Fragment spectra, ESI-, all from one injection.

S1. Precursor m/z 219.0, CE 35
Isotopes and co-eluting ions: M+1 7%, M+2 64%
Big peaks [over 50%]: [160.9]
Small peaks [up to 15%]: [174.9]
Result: Ion formula C8H5Cl2O3-; adduct and structure open. A better scan would help confirm this. Observed at 2006 s.

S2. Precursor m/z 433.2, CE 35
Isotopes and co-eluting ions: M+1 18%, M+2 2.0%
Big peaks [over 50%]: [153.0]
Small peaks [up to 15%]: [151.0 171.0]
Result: A weak lead: LPA 18:2, C21H39O7P, [M-H]-. A better scan would help confirm this. (p = 0.67). Observed at 2006 s.

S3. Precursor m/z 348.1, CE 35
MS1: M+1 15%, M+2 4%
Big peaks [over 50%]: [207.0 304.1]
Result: Tentatively Ampicillin, CC1(C)SC2C(NC(=O)C(N)c3ccccc3)C(=O)N2C1C(=O)O or a related isomer (C16H19N3O4S, [M-H]-). A better scan would help confirm this. (p = 0.56). Observed at 2007 s.
Ranked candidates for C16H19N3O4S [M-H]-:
  Ampicillin, CC1(C)SC2C(NC(=O)C(N)c3ccccc3)C(=O)N2C1C(=O)O, p=0.56
  CC1(C)SC2CN(NC(=O)Cc3ccccc3)C(=O)N2C1C(=O)O, p=0.06
  Penicillin T, CC1(C)SC2C(NC(=O)Cc3ccc(N)cc3)C(=O)N2C1C(=O)O, p=0.06
  cephradine, CC1=C(C(=O)O)N2C(=O)C(NC(=O)C(N)C3=CCC=CC3)C2SC1, p=0.04
  none of these, p=0.28

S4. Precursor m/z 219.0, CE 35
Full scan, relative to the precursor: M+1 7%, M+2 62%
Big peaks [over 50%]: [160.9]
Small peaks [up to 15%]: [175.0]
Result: Best ion formula, uncertain: C8H5Cl2O3-. Observed at 2008 s.

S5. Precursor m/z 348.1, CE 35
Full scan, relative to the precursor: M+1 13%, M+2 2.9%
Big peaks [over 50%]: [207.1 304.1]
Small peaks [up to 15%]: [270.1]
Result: Best ion formula, uncertain: C16H18N3O4S-. A better scan would help confirm this. Observed at 2009 s.

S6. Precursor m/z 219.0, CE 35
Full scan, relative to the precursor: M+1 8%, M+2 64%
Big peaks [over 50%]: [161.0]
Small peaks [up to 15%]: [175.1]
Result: Best ion formula, uncertain: C8H5Cl2O3-. Observed at 2009 s.

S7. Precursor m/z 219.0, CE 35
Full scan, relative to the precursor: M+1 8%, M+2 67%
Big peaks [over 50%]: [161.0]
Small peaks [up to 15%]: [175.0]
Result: Best ion formula, uncertain: C8H5Cl2O3-. A better scan would help confirm this. Observed at 2011 s.

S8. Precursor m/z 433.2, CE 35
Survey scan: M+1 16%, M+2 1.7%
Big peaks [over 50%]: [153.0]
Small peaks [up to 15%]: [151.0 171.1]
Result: Best ion formula, uncertain: C21H38O7P-. A better scan would help confirm this. Observed at 2011 s.

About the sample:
Listed for the study as a whole: Jatropha curcas, blank sample
Acquired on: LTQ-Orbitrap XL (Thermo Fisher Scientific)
Sample metadata: organism: Jatropha curcas; isolate: KDRI2022_SE15_JC0002; dev stage: stage 2; tissue: fruit
Title: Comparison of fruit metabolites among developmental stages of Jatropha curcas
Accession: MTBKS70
